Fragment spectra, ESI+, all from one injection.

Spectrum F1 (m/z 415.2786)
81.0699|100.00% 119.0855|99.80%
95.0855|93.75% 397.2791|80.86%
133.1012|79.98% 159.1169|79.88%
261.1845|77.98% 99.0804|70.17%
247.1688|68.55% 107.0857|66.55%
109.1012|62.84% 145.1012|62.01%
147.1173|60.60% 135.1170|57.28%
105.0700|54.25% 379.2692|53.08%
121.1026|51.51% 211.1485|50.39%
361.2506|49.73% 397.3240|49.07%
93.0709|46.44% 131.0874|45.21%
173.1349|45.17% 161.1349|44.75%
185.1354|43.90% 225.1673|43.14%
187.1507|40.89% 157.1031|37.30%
Tentative composition C24H40NaO4+. A better scan would help confirm this. (p = 0.77). Retention 256 s.
Peak assignments: 261.1845: C17H25O2+; 247.1688: C16H23O2+; 211.1485: C16H19+; 159.1169: C12H15+; 147.1173: C11H15+; 145.1012: C11H13+; 135.1170: C10H15+; 133.1012: C10H13+; 119.0855: C9H11+; 109.1012: C8H13+; 107.0857: C8H11+; 105.0700: C8H9+; 99.0804: C6H11O+; 95.0855: C7H11+; 81.0699: C6H9+

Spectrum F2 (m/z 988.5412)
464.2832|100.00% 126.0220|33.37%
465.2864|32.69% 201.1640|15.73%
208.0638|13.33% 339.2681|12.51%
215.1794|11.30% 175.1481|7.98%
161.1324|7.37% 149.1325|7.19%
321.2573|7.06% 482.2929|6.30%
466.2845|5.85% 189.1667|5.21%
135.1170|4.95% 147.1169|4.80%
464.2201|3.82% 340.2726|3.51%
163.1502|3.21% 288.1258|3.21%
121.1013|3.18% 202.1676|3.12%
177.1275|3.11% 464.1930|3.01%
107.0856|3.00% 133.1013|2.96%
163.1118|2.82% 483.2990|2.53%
Fragments with one fitting formula: 161.1324 C12H17+, 149.1325 C11H17+. No confident formula. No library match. Retention 247 s.

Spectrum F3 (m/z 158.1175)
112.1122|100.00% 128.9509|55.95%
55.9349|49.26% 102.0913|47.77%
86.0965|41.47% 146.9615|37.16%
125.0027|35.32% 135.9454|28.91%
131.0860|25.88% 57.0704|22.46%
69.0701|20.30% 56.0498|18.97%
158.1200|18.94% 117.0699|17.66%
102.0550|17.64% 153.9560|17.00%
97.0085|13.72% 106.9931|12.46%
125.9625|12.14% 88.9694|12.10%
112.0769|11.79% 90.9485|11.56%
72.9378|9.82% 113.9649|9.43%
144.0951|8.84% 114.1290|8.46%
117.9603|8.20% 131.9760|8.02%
Likely formula C8H15NO2 ([M+H]+, ion C8H16NO2+). Retention 246 s.

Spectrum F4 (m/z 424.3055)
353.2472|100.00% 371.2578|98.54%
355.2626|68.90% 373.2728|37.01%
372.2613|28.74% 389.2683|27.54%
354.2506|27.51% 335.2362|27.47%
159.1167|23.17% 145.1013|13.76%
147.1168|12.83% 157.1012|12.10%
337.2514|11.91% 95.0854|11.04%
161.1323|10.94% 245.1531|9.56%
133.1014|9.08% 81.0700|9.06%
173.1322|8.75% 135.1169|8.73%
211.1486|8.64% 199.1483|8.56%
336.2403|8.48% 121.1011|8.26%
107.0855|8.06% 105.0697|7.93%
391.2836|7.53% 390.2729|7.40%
[M+NH4]+ of C24H38O5; a weak lead is 3-alpha-7-beta-12-keto, CC(CCC(=O)O)C1CCC2C3C(O)CC4CC(O)CCC4(C)C3CC(=O)C12C or something close to it. Class: Steroids and steroid derivatives. (p = 0.65). Retention 255 s.
Peak assignments: 389.2683: C24H37O4+ loss of H2O + NH3; 371.2578: C24H35O3+ loss of 2 H2O + NH3; 353.2472: C24H33O2+ loss of H9NO3; 335.2362: C24H31O+ loss of H11NO4; 211.1486: C16H19+; 199.1483: C15H19+; 173.1322: C13H17+; 161.1323: C12H17+; 159.1167: C12H15+; 157.1012: C12H13+; 147.1168: C11H15+; 145.1013: C11H13+; 135.1169: C10H15+; 133.1014: C10H13+; 121.1011: C9H13+; 107.0855: C8H11+; 105.0697: C8H9+; 95.0854: C7H11+; 81.0700: C6H9+
Chance of each structure for C24H38O5 [M+NH4]+: 3-alpha-7-beta-12-keto, CC(CCC(=O)O)C1CCC2C3C(O)CC4CC(O)CCC4(C)C3CC(=O)C12C, p=0.16; CC(CCC(=O)O)C1CCC2C3C(O)C(=O)C4CC(O)CCC4(C)C3CCC12C, p=0.08; CC(CCC(=O)O)C1CCC2C3CCC4CC(O)CCC4(C)C3CC(=O)OC12C, p=0.06; CC(CCC(=O)O)C1CCC2C3C(O)CC4CC(O)CCC4(C)C3C(=O)CC12C, p=0.04; 3alpha,12beta-Dihydroxy-11-oxo-5beta-cholan-24-oic Acid, CC(CCC(=O)O)C1CCC2C3CCC4CC(O)CCC4(C)C3C(=O)C(O)C12C, p=0.04; not listed, p=0.62

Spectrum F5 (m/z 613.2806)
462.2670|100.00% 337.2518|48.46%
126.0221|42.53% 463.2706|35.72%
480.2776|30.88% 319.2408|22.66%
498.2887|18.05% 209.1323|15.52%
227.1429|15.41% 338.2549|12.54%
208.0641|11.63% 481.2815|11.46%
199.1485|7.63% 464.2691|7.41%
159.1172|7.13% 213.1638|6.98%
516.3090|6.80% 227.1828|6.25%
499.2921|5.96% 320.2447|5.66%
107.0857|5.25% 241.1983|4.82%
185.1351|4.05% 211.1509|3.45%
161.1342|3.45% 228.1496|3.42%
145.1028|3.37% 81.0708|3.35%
[M+NH4]+ of C26H45NO10S2; a weak lead is 3-Sulfocholyltaurine, CC(CCC(=O)NCCS(=O)(=O)O)C1CCC2C3C(O)CC4CC(OS(=O)(=O)O)CCC4(C)C3CC(O)C12C or something close to it. (p = 0.52). Retention 247 s.
Peak assignments: 498.2887: C23H48NO6S2+; 480.2776: C22H42NO10+; 462.2670: C22H40NO9+; 241.1983: C15H29S+; 227.1828: C14H27S+; 227.1429: C16H19O+; 213.1638: C16H21+; 208.0641: C7H14NO4S+; 199.1485: C15H19+; 185.1351: C11H21S+; 159.1172: C12H15+; 126.0221: C2H8NO3S+; 107.0857: C8H11+
Chance of each structure for C26H45NO10S2 [M+NH4]+: 3-Sulfocholyltaurine, CC(CCC(=O)NCCS(=O)(=O)O)C1CCC2C3C(O)CC4CC(OS(=O)(=O)O)CCC4(C)C3CC(O)C12C, p=0.28; CC(CCC(=O)NCCS(=O)(=O)O)C1CCC2C3C(OS(=O)(=O)O)CC4CC(O)CCC4(C)C3CC(O)C12C, p=0.14; CC(CCC(=O)NCCS(=O)(=O)O)C1CCC2C3C(O)CC4CC(O)CCC4(C)C3CC(OS(=O)(=O)O)C12C (in silico), p=0.03; not listed, p=0.55

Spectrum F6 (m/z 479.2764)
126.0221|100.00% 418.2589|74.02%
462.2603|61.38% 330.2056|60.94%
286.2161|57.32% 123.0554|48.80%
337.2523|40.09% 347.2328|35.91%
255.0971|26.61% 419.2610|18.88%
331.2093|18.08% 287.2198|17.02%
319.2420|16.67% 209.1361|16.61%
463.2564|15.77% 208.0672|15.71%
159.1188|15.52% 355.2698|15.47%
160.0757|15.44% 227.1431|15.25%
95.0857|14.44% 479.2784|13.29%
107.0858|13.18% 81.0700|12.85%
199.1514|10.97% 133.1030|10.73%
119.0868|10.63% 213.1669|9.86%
Tentative composition C25H39N2O7+. (p = 0.74). Retention 246 s.
Peak assignments: 479.2784: C25H39N2O7+ (precursor); 463.2564: C25H37NO7+•; 418.2589: C24H36NO5+ loss of CH3NO2; 347.2328: C20H31N2O3+; 337.2523: C24H33O+; 330.2056: C20H28NO3+; 319.2420: C24H31+; 286.2161: C19H28NO+; 255.0971: C11H15N2O5+; 227.1431: C16H19O+; 160.0757: C10H10NO+; 123.0554: C6H7N2O+; 107.0858: C8H11+; 95.0857: C7H11+; 81.0700: C6H9+

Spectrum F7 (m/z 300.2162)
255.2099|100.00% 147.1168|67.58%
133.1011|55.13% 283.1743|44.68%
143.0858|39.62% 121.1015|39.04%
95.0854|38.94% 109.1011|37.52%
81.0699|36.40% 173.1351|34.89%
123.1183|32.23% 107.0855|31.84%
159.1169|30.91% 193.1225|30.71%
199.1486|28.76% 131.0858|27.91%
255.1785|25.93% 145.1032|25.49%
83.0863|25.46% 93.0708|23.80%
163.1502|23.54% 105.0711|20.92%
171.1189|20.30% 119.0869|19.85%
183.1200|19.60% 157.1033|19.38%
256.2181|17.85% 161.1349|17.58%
Tentative composition C16H30NO4+. (p = 0.59). Retention 255 s.
Peak assignments: 199.1486: C15H19+; 159.1169: C12H15+; 147.1168: C11H15+; 143.0858: C11H11+; 133.1011: C10H13+; 131.0858: C10H11+; 121.1015: C9H13+; 109.1011: C8H13+; 107.0855: C8H11+; 95.0854: C7H11+; 93.0708: C7H9+; 83.0863: C6H11+; 81.0699: C6H9+

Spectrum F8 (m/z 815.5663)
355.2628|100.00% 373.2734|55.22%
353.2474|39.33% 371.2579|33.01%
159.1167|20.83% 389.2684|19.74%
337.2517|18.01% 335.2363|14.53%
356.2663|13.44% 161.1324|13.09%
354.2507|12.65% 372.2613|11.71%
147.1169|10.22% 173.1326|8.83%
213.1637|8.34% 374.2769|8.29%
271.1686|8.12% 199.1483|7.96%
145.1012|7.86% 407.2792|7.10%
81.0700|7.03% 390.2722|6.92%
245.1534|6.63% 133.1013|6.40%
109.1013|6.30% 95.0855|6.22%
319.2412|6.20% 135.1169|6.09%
Fragments with one fitting formula: 173.1326 C13H17+, 161.1324 C12H17+, 159.1167 C12H15+, 147.1169 C11H15+, 145.1012 C11H13+, 135.1169 C10H15+, 133.1013 C10H13+, 109.1013 C8H13+, 95.0855 C7H11+, 81.0700 C6H9+. No confident formula. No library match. Retention 244 s.

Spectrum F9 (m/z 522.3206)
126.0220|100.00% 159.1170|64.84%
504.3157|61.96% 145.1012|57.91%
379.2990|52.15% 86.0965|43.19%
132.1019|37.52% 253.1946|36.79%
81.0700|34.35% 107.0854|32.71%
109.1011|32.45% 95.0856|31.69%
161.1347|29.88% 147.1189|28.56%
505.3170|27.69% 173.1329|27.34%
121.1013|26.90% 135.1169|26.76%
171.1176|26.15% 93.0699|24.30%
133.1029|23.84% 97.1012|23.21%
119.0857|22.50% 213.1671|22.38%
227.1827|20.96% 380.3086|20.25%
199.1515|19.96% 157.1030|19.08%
Fragments with one fitting formula: 173.1329 C13H17+, 171.1176 C13H15+, 159.1170 C12H15+, 145.1012 C11H13+, 135.1169 C10H15+, 121.1013 C9H13+, 119.0857 C9H11+, 109.1011 C8H13+, 107.0854 C8H11+, 97.1012 C7H13+, 95.0856 C7H11+, 93.0699 C7H9+, 86.0965 C5H12N+, 81.0700 C6H9+. No confident formula. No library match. Retention 253 s.

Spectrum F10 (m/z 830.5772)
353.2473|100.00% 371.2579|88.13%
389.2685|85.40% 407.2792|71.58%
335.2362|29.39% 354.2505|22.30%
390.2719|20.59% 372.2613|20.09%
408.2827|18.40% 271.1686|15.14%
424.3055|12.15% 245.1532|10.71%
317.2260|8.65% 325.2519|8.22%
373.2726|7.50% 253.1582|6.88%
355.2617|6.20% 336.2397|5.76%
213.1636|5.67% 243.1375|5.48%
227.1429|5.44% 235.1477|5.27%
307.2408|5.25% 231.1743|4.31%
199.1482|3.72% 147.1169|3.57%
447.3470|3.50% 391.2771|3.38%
[2M+NH4]+ of C24H38O5; best candidate, uncertain: 3-alpha-7-beta-12-keto, CC(CCC(=O)O)C1CCC2C3C(O)CC4CC(O)CCC4(C)C3CC(=O)C12C. This ion alone may not settle the call. (p = 0.52). Retention 245 s.
Peak assignments: 424.3055: C24H42NO5+; 407.2792: C24H39O5+; 389.2685: C24H37O4+; 373.2726: C24H37O3+; 371.2579: C24H35O3+; 355.2617: C24H35O2+; 353.2473: C24H33O2+; 335.2362: C24H31O+; 325.2519: C23H33O+; 317.2260: C24H29+; 307.2408: C23H31+; 271.1686: C18H23O2+; 253.1582: C18H21O+; 245.1532: C16H21O2+; 243.1375: C16H19O2+; 235.1477: C18H19+; 231.1743: C16H23O+; 227.1429: C16H19O+; 213.1636: C16H21+

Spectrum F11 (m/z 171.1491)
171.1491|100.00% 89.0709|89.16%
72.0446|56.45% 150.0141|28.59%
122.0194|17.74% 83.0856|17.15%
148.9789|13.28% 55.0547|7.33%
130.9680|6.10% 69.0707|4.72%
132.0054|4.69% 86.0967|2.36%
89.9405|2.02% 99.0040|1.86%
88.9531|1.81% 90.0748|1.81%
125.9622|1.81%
[M+H]+ of C9H18N2O; best candidate, uncertain: 3-Cyclohexyl-1,1-dimethylurea, CN(C)C(=O)NC1CCCCC1. Class: Organic carbonic acids and derivatives. (p = 0.63). Retention 256 s.
Peak assignments: 171.1491: C9H19N2O+ (precursor); 89.0709: C3H9N2O+ loss of C6H10; 83.0856: C6H11+ loss of C3H8N2O; 72.0446: C3H6NO+ loss of C6H13N; 69.0707: C5H9+; 55.0547: C4H7+
Chance of each structure for C9H18N2O [M+H]+: 3-Cyclohexyl-1,1-dimethylurea, CN(C)C(=O)NC1CCCCC1, p=0.63; not listed, p=0.37

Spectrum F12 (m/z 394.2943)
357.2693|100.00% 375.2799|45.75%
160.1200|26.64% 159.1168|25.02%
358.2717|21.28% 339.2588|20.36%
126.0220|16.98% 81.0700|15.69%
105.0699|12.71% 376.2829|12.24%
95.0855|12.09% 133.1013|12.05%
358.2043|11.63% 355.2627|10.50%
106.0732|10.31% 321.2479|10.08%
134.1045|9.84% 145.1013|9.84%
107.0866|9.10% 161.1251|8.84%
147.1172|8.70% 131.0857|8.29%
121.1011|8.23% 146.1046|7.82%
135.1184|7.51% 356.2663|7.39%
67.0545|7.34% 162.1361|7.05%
Fragments with one fitting formula: 159.1168 C12H15+, 147.1172 C11H15+, 145.1013 C11H13+, 133.1013 C10H13+, 131.0857 C10H11+, 121.1011 C9H13+, 105.0699 C8H9+, 95.0855 C7H11+, 81.0700 C6H9+, 67.0545 C5H7+. No confident formula. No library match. Retention 249 s.

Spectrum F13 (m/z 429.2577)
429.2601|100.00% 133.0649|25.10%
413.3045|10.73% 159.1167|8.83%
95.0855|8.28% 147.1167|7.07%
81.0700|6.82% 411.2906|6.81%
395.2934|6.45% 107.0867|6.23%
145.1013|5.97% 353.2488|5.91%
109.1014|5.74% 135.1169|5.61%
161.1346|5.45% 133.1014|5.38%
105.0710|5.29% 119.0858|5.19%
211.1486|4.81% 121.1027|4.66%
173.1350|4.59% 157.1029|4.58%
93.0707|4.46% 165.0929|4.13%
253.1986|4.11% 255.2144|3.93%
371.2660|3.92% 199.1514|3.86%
Likely formula C24H38O5 ([M+Na]+, ion C24H38NaO5+). Retention 256 s.

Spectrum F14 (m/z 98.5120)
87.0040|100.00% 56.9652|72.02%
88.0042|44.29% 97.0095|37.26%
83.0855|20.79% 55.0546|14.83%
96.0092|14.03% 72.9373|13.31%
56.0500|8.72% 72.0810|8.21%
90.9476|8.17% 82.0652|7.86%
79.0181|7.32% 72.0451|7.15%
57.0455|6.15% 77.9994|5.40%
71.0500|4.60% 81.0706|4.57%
No confident formula. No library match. Retention 249 s.

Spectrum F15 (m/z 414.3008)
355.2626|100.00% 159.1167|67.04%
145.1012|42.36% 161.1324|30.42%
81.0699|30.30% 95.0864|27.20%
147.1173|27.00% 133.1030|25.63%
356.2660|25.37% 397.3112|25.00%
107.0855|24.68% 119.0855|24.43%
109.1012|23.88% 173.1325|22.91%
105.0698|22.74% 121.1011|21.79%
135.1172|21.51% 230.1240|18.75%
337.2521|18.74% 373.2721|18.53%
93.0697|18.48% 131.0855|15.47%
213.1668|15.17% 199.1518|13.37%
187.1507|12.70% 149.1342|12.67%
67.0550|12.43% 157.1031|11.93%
[M+H-2H2O]+ of C26H43NO5; a weak lead is Glycoursodeoxycholic acid, CC(CCC(=O)NCC(=O)O)C1CCC2C3C(O)CC4CC(O)CCC4(C)C3CCC12C or something close to it. Class: Steroids and steroid derivatives. (p = 0.69). Retention 250 s.
Peak assignments: 373.2721: C24H37O3+ loss of C2H3N; 355.2626: C24H35O2+ loss of C2H5NO; 337.2521: C24H33O+ loss of C2H7NO2; 173.1325: C13H17+; 161.1324: C12H17+; 159.1167: C12H15+; 147.1173: C11H15+; 145.1012: C11H13+; 135.1172: C10H15+; 131.0855: C10H11+; 121.1011: C9H13+; 119.0855: C9H11+; 109.1012: C8H13+; 107.0855: C8H11+; 105.0698: C8H9+; 95.0864: C7H11+; 93.0697: C7H9+; 81.0699: C6H9+; 67.0550: C5H7+
Chance of each structure: Glycoursodeoxycholic acid, CC(CCC(=O)NCC(=O)O)C1CCC2C3C(O)CC4CC(O)CCC4(C)C3CCC12C as [M+H-2H2O]+, p=0.20; Glycohyodeoxycholic acid, CC(CCC(=O)NCC(=O)O)C1CCC2C3CC(O)C4CC(O)CCC4(C)C3CCC12C as [M+H-2H2O]+, p=0.08; CC(CCC(=O)O)C1CCC2C3C(O)CC4CC(OC(=O)CN)CCC4(C)C3CCC12C as [M+H-2H2O]+, p=0.07; CC(CCC(=O)NCC(=O)O)C1CCC2C3CC=C4CC(O)CCC4(C)C3CCC12C as [M+H-H2O]+, p=0.04; not listed, p=0.61

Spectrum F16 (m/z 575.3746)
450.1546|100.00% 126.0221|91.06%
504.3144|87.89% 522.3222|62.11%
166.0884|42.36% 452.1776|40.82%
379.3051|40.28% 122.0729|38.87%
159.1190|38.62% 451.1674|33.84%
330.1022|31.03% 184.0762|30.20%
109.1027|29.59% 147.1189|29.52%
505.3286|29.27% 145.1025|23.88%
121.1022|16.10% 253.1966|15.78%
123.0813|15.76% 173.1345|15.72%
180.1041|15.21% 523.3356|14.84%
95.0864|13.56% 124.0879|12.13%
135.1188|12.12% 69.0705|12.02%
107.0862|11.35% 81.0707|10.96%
Fragments with one fitting formula: 123.0813 C8H11O+, 121.1022 C9H13+, 107.0862 C8H11+, 95.0864 C7H11+, 81.0707 C6H9+, 69.0705 C5H9+. No confident formula. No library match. Retention 254 s.

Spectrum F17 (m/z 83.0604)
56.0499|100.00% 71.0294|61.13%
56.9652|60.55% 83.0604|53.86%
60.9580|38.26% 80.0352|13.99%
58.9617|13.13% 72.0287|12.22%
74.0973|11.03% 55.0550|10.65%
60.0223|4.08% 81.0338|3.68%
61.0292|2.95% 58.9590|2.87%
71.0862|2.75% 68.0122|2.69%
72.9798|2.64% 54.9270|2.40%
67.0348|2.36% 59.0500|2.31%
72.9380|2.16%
Ion formula C4H7N2+; adduct and structure open. A better scan would help confirm this. Some main peaks are unassigned, so the spectrum may be mixed. Retention 255 s.

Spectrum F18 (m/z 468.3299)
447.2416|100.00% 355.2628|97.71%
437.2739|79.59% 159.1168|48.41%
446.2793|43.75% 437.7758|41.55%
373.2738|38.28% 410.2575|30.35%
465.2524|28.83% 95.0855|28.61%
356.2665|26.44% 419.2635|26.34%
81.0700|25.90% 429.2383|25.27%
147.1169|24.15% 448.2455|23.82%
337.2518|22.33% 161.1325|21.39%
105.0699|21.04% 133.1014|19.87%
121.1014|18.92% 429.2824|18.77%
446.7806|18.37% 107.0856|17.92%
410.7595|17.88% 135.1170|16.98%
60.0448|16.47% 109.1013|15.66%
Tentative composition C26H46NO6+. A better scan would help confirm this. Retention 246 s.

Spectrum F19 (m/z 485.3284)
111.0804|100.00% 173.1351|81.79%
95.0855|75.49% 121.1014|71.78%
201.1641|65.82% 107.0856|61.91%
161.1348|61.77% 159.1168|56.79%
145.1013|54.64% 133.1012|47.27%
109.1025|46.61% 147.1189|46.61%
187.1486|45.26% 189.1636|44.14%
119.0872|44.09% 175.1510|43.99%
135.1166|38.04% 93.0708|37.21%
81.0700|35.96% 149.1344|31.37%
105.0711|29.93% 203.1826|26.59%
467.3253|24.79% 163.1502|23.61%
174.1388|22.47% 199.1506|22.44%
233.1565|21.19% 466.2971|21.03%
Ion formula C30H45O5+; adduct and structure open. A better scan would help confirm this. (p = 0.96). Retention 252 s.
Peak assignments: 201.1641: C15H21+; 189.1636: C14H21+; 187.1486: C14H19+; 159.1168: C12H15+; 145.1013: C11H13+; 135.1166: C10H15+; 133.1012: C10H13+; 121.1014: C9H13+; 111.0804: C7H11O+; 107.0856: C8H11+; 95.0855: C7H11+; 93.0708: C7H9+; 81.0700: C6H9+

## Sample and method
Sample origin: Mus musculus
Acquired on: Q-Exactive
Preparation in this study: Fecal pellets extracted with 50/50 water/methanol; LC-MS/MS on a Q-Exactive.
Sample metadata: latitude and longitude as deposited: 32.84 N, 117.26 W; material: feces; genotype: LDLR knockout; extract: 50/50 water/methanol; cage: 2; medium: high-fat diet; treatment: intermittent hypoxia (IHH); setting: In chamber; dose: 8 weeks; time: collection 7
Project: Mouse Fecal Metabolites
Accession: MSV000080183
